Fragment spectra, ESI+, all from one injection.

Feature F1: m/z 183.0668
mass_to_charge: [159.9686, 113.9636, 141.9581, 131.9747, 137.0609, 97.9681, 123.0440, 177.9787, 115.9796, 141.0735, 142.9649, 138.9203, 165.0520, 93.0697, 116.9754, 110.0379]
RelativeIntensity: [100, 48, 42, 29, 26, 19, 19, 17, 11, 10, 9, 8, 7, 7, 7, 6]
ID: Mass differences fit CH2O2 to 137.0609. Low-mass fragments fit 123.0440 C7H7O2+, 93.0697 C7H9+. It comes off at 100 s.

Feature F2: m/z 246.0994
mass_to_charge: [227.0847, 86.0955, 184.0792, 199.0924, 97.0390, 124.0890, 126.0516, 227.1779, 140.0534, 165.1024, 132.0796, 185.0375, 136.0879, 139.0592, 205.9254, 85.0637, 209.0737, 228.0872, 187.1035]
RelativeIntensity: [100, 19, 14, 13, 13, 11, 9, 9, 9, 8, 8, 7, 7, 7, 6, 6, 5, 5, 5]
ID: Low-mass fragments fit 97.0390 C4H5N2O+, 86.0955 C5H12N+. It comes off at 142 s.

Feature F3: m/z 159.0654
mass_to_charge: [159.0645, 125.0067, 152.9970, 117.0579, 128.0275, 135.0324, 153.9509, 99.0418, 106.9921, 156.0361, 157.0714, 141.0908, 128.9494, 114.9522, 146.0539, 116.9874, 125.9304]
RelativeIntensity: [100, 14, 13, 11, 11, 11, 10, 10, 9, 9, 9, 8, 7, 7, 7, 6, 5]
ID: The ion is C7H11O4+. This scan alone may not settle the call. It comes off at 175 s.

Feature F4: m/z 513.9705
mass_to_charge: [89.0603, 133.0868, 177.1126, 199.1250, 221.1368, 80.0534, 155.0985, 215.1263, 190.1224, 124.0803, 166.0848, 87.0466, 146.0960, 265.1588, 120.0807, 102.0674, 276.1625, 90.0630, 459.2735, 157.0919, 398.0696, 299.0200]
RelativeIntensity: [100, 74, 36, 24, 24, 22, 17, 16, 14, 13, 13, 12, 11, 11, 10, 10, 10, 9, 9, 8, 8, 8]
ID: Low-mass fragments fit 146.0960 C10H12N+, 120.0807 C8H10N+, 89.0603 C4H9O2+. It comes off at 227 s.

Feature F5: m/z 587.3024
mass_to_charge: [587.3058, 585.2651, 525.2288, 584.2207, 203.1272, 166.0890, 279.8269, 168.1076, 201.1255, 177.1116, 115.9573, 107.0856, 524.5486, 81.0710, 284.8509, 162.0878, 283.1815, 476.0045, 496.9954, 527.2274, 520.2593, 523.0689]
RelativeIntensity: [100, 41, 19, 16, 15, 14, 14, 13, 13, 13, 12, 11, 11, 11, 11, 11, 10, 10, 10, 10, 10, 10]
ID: Low-mass fragments fit 107.0856 C8H11+. It comes off at 271 s.

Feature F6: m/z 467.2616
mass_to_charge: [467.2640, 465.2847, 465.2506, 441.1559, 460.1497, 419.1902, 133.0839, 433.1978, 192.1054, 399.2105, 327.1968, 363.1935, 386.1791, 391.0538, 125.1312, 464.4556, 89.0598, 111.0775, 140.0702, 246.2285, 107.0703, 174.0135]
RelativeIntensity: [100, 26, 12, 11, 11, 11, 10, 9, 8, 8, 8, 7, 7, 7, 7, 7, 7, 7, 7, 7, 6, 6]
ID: Best ion formula, uncertain: C23H40NaO8+. This spectrum alone may not be enough to confirm it. It comes off at 338 s.

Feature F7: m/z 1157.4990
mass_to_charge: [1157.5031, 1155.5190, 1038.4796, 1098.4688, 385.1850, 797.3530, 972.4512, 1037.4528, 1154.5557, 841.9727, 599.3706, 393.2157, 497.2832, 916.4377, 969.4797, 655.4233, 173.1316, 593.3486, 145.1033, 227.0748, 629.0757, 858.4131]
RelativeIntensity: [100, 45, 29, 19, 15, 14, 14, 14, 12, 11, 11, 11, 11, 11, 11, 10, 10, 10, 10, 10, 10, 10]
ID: Low-mass fragments fit 173.1316 C13H17+. It comes off at 359 s.

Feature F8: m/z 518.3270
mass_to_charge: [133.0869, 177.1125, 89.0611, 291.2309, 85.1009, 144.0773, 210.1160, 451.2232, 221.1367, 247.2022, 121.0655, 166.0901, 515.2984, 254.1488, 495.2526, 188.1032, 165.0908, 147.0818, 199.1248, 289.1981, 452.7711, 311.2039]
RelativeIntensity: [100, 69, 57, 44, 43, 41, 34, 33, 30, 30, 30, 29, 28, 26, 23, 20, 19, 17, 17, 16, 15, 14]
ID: Low-mass fragments fit 121.0655 C8H9O+, 85.1009 C6H13+. It comes off at 376 s.

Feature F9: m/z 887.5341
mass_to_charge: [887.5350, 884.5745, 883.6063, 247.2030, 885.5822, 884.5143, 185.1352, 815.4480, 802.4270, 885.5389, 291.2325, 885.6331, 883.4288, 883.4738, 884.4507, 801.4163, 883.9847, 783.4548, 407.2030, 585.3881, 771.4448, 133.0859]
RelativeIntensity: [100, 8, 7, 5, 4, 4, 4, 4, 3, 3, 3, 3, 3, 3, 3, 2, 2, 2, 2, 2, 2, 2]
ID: No confident match or formula. It comes off at 398 s.

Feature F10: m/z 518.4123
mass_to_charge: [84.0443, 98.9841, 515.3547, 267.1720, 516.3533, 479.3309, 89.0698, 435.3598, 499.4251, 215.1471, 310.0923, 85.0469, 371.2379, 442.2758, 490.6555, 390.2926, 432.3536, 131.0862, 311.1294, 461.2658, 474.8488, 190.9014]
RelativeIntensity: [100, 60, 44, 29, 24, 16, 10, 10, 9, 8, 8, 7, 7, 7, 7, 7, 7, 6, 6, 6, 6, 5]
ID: Low-mass fragments fit 131.0862 C10H11+, 89.0698 C3H9N2O+, 84.0443 C4H6NO+. It comes off at 561 s.

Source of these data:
Species: Homo sapiens
Mass spectrometer: maXis impact HD
Run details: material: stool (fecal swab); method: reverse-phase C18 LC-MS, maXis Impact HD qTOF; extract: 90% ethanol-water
Dataset: American Gut Phase 1 - Metabolomics
Repository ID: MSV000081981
